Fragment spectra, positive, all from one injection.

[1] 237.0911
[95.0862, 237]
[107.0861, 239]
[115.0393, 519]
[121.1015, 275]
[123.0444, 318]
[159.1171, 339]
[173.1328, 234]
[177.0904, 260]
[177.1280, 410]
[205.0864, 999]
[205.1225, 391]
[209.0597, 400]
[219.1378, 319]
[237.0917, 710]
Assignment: Tentative composition C16H13O2+. This spectrum alone may not be enough to confirm it. Eluted at 550 s.

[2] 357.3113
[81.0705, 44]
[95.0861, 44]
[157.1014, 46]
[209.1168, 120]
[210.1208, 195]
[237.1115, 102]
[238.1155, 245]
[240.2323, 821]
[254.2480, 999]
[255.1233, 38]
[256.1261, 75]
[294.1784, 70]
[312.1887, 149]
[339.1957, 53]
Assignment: C20H41N2O3+; most likely C20H40N2O3 as [M+H]+. No structure assigned. Likely class: Carboxylic acids and derivatives. Confidence 0.82. Eluted at 553 s.
Fragment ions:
81.0705 C6H9+
95.0861 C7H11+
157.1014 C12H13+
240.2323 C15H30NO+
254.2480 C16H32NO+

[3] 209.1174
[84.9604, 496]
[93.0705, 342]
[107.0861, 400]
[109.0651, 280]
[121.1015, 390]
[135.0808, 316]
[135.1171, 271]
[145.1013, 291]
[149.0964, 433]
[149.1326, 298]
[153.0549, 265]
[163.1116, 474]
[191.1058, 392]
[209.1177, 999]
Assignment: The ion is C12H17O3+. Confidence 0.99. Eluted at 554 s.
Fragment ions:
93.0705 C7H9+
107.0861 C8H11+
109.0651 C7H9O+
121.1015 C9H13+
135.0808 C9H11O+
135.1171 C10H15+
149.0964 C10H13O+
153.0549 C8H9O3+
163.1116 C11H15O+
209.1177 C12H17O3+ precursor

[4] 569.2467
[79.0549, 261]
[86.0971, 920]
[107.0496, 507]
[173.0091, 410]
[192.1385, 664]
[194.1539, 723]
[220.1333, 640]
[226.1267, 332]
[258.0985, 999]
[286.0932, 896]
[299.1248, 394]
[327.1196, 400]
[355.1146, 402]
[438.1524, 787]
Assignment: C26H41N4O6S2+; most likely C26H40N4O6S2 as [M+H]+. No structure assigned. Confidence 0.79. Eluted at 564 s.
Fragment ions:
79.0549 C6H7+
86.0971 C5H12N+
107.0496 C7H7O+
192.1385 C12H18NO+
194.1539 C12H20NO+
220.1333 C13H18NO2+
226.1267 C12H20NOS+
286.0932 C13H20NO2S2+
438.1524 C20H28N3O4S2+

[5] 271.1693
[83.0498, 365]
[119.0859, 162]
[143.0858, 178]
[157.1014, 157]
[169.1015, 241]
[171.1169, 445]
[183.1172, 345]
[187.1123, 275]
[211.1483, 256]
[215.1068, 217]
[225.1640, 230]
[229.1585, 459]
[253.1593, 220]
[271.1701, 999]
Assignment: The ion is C18H23O2+. Confidence 0.99. Eluted at 565 s.
Fragment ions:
83.0498 C5H7O+
119.0859 C9H11+
143.0858 C11H11+
157.1014 C12H13+
169.1015 C13H13+
171.1169 C13H15+
183.1172 C14H15+
187.1123 C13H15O+
211.1483 C16H19+
215.1068 C14H15O2+
225.1640 C17H21+
253.1593 C18H21O+
271.1701 C18H23O2+ precursor

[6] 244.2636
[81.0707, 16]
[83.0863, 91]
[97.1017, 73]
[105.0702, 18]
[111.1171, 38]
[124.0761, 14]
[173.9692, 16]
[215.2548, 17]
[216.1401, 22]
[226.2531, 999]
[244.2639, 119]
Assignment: A weak lead: SPB 15:0;O, C15H33NO, [M+H]+. Confidence 0.59. Eluted at 576 s.
Fragment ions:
83.0863 C6H11+
97.1017 C7H13+
226.2531 C15H32N+
244.2639 C15H34NO+ precursor

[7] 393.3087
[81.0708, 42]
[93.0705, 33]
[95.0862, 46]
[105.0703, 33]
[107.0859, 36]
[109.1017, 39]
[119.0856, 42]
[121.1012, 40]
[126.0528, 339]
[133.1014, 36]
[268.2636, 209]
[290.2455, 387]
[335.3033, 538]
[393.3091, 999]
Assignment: Tentative composition C21H42N2NaO3+. Likely class: Carboxylic acids and derivatives. Confidence 0.71. Eluted at 578 s.
Fragment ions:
81.0708 C6H9+
93.0705 C7H9+
95.0862 C7H11+
105.0703 C8H9+
107.0859 C8H11+
109.1017 C8H13+
119.0856 C9H11+
121.1012 C9H13+
126.0528 C4H9NNaO2+
133.1014 C10H13+
268.2636 C17H34NO+
290.2455 C17H33NNaO+
393.3091 C21H42N2NaO3+ precursor

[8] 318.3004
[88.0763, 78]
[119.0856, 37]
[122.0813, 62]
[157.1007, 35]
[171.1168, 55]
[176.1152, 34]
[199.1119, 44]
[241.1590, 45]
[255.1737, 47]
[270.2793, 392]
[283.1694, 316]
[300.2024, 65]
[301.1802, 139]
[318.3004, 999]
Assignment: The ion is C18H40NO3+. Eluted at 583 s.

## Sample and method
Source given for the study: environmental samples
Mass spectrometer: Q Exactive
Study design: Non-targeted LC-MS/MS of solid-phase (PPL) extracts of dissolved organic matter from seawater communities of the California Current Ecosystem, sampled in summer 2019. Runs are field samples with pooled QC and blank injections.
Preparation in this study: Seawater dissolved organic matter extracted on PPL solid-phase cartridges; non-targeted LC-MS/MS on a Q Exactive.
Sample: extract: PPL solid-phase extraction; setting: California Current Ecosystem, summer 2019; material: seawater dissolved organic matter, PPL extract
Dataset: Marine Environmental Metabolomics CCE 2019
